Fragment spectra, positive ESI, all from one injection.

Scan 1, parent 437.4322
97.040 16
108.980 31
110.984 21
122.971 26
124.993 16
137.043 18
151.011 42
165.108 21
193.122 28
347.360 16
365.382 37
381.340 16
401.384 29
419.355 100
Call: Ion formula C29H57O2+; adduct and structure open. This scan alone may not settle the call. Some main peaks are unassigned, so the spectrum may be mixed. Eluted at 39.9 min.

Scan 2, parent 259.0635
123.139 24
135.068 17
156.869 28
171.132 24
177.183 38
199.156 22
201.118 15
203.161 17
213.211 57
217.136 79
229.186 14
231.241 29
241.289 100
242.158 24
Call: No annotation. Eluted at 40.2 min.

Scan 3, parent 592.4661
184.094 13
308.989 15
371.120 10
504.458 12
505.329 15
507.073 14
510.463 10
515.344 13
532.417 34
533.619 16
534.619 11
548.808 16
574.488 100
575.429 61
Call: Ion formula C32H67NO6P+; adduct and structure open. This scan alone may not settle the call. Eluted at 40.6 min.

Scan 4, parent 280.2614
95.085 18 C7H11+
109.101 21 C8H13+
114.091 11 C6H12NO+
123.116 13 C9H15+
128.106 10 C7H14NO+
135.116 11 C10H15+
147.116 10 C11H15+
149.132 10 C11H17+
163.148 11 C12H19+
165.163 11 C12H21+
179.179 11 C13H23+
245.225 77 C18H29+ (H2O + NH3 lost)
263.236 100 C18H31O+ (NH3 lost)
280.262 100 C18H34NO+ (precursor)
Call: Tentatively the lipid FA 18:2 amide (C18H33NO, [M+H]+). Confidence 0.66. Eluted at 39.8 min.

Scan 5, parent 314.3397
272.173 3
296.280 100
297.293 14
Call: Best ion formula, uncertain: C20H44NO+. This scan alone may not settle the call. Eluted at 38.4 min.

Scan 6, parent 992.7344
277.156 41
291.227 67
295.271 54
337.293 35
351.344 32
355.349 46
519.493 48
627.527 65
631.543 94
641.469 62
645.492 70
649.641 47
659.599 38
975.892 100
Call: Best ion formula, uncertain: C57H102NO12+. This scan alone may not settle the call. Eluted at 38.5 min.

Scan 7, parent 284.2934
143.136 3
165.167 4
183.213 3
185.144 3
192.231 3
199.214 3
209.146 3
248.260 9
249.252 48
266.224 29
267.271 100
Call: Best ion formula, uncertain: C18H38NO+. Eluted at 38.6 min.

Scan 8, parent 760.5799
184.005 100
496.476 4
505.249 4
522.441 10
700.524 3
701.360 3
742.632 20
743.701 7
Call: Best ion formula, uncertain: C42H83NO8P+. This scan alone may not settle the call. Some main peaks are unassigned, so the spectrum may be mixed. Eluted at 38.9 min.

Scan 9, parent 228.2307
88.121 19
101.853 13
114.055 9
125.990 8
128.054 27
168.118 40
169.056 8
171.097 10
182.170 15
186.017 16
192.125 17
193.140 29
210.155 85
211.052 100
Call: Best ion formula, uncertain: C14H30NO+. Some main peaks are unassigned, so the spectrum may be mixed. Eluted at 38.5 min.

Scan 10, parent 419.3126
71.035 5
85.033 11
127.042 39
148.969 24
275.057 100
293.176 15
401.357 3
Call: Best ion formula, uncertain: C26H43O4+. This scan alone may not settle the call. Some main peaks are unassigned, so the spectrum may be mixed. Eluted at 40.9 min.

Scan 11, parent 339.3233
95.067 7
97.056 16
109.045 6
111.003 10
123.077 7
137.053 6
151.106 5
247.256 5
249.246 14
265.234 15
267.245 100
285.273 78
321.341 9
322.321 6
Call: Ion formula C22H43O2+; adduct and structure open. This scan alone may not settle the call. Some main peaks are unassigned, so the spectrum may be mixed. Eluted at 40.8 min.

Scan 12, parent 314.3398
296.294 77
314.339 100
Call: Best ion formula, uncertain: C20H44NO+. This scan alone may not settle the call. Eluted at 40.4 min.

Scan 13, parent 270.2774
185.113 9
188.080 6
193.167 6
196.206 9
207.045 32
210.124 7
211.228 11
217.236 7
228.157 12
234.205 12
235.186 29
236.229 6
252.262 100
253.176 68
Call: Best ion formula, uncertain: C17H36NO+. Some main peaks are unassigned, so the spectrum may be mixed. Eluted at 40.4 min.

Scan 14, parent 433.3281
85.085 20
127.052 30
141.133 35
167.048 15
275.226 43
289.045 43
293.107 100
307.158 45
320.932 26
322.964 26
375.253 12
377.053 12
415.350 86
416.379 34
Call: Best ion formula, uncertain: C27H45O4+. Some main peaks are unassigned, so the spectrum may be mixed. Eluted at 40.2 min.

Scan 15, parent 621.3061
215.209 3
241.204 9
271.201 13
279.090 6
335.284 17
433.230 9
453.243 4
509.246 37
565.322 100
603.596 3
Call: Ion formula C33H51O7P2+; adduct and structure open. This scan alone may not settle the call. Eluted at 40.1 min.

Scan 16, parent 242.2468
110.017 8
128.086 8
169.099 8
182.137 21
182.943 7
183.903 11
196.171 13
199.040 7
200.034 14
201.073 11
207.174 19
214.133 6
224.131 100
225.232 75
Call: Best ion formula, uncertain: C15H32NO+. This scan alone may not settle the call. Some main peaks are unassigned, so the spectrum may be mixed. Eluted at 40.4 min.

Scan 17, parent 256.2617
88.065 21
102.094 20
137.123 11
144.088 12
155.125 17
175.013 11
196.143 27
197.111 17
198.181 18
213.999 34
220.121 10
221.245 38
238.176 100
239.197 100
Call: Best ion formula, uncertain: C16H34NO+. Some main peaks are unassigned, so the spectrum may be mixed. Eluted at 39.3 min.

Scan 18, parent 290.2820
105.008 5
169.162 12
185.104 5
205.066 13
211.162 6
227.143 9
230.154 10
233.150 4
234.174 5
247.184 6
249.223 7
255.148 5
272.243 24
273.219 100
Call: Best ion formula, uncertain: C20H36N+. Some main peaks are unassigned, so the spectrum may be mixed. Eluted at 39.6 min.

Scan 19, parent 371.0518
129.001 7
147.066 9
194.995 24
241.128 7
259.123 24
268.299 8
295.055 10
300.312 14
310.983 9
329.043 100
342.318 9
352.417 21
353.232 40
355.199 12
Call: Reads as metal adduct ion. This scan alone may not settle the call. Confidence 0.76. Eluted at 40.2 min.

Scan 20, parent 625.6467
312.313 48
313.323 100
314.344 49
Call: Best ion formula, uncertain: C40H83N2O2+. What was isolated is the M+2 isotope of that ion. Eluted at 39.2 min.

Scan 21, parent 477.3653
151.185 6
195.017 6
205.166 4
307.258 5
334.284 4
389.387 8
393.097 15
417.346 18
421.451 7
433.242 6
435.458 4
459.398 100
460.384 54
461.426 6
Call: Best ion formula, uncertain: C28H49N2O4+. This scan alone may not settle the call. Eluted at 39.0 min.

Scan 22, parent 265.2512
95.085 5 C7H11+
97.101 7 C7H13+
109.101 5 C8H13+
111.116 5 C8H15+
121.101 4 C9H13+
123.116 3 C9H15+
135.116 5 C10H15+
149.132 5 C11H17+
151.148 3 C11H19+
163.148 3 C12H19+
222.976 19
223.977 17
247.241 18 C18H31+ (H2O lost)
265.251 100 C18H33O+ (precursor)
Call: Ion formula C18H33O+; adduct and structure open. Likely class: Fatty Acyls. Confidence 1.00. Eluted at 40.1 min.

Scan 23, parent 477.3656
319.344 6
392.031 5
392.980 10
395.301 5
417.337 8
418.991 17
421.308 8
433.443 7
434.936 7
441.445 6
442.459 5
459.333 100 C28H45NO4+•
460.352 38
469.099 9
Call: Best ion formula, uncertain: C28H49N2O4+. This scan alone may not settle the call. Confidence 0.76. Eluted at 40.0 min.

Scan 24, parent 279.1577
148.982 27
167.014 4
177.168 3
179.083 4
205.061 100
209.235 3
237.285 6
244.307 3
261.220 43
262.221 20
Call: Ion formula C16H23O4+; adduct and structure open. This scan alone may not settle the call. Some main peaks are unassigned, so the spectrum may be mixed. Eluted at 40.0 min.

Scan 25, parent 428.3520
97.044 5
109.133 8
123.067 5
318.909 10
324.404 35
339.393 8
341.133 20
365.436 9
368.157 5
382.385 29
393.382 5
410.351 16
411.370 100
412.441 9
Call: Ion formula C25H50NO2S+; adduct and structure open. This scan alone may not settle the call. Some main peaks are unassigned, so the spectrum may be mixed. Eluted at 40.1 min.

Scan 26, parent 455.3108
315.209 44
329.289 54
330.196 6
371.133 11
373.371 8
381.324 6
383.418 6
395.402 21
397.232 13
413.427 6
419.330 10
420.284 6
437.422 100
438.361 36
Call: Best ion formula, uncertain: C27H44NaO4+. This scan alone may not settle the call. Eluted at 40.5 min.

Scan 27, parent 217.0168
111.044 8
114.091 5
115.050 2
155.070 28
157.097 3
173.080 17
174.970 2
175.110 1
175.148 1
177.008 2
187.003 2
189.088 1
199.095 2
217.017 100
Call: Small ions: 111.044 C6H7O2+. Eluted at 38.3 min.

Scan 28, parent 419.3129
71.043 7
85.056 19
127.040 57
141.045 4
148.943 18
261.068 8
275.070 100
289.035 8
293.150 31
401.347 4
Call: Best ion formula, uncertain: C26H43O4+. This scan alone may not settle the call. Some main peaks are unassigned, so the spectrum may be mixed. Eluted at 39.8 min.

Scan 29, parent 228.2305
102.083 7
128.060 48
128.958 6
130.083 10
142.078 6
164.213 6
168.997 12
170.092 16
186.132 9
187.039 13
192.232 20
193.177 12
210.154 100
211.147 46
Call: Best ion formula, uncertain: C14H30NO+. Some main peaks are unassigned, so the spectrum may be mixed. Eluted at 40.5 min.

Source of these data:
Species: Homo sapiens
MS platform: LTQ Orbitrap Velos
Study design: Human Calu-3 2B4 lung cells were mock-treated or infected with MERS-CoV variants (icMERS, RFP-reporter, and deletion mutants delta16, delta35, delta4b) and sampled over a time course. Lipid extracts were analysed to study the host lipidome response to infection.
Material: Calu-3 2B4 cells
Treatment: mock infection
Time: 7 hours
Method: lipidomics, positive mode
Data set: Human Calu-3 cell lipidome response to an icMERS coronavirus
